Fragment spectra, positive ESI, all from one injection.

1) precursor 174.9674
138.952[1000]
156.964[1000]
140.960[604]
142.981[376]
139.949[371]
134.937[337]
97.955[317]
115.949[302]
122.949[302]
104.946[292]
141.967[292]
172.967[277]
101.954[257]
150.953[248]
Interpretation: Reads as inorganic or metal-containing ion. Retention time: 61 s.

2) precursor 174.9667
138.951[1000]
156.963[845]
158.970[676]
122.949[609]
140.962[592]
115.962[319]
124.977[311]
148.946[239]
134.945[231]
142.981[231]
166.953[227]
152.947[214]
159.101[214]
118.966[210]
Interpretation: Reads as inorganic or metal-containing ion. Retention time: 95 s.

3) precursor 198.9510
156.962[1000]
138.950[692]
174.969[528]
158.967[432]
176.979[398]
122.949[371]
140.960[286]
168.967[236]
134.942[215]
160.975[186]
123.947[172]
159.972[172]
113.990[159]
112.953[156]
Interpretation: Reads as inorganic or metal-containing ion. Retention time: 136 s.

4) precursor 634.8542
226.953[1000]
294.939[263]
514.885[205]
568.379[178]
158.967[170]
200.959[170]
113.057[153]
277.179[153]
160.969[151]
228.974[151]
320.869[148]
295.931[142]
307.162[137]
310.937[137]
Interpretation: Reads as inorganic or metal-containing ion. Retention time: 546 s.

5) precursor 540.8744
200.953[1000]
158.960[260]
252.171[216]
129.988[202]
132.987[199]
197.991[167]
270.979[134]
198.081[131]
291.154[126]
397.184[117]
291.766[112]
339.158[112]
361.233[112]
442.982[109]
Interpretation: Reads as inorganic or metal-containing ion. Retention time: 562 s.

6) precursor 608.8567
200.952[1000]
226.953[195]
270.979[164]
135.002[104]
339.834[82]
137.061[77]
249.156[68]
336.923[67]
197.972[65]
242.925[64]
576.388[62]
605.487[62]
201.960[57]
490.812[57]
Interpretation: Reads as inorganic or metal-containing ion. Retention time: 577 s.

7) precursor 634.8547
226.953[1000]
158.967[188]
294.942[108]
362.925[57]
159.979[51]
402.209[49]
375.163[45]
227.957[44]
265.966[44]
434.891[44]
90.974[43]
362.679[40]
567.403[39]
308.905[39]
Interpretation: Reads as inorganic or metal-containing ion. Retention time: 585 s.

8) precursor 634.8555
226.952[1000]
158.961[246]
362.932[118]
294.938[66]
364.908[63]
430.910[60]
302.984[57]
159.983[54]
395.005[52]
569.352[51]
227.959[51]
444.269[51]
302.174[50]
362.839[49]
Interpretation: Reads as inorganic or metal-containing ion. Retention time: 587 s.

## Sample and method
Species: Porites compressa
Acquired on: maXis
Study design: Coral samples collected for a workshop demonstration of mass spectrometry data analysis. Bleached Porites compressa samples were analysed, with no defined experimental comparison.
Material: coral
Health: bleached
Method: maXis
Dataset: Coral Workshop Data Hawaii Institute of Marine Biology
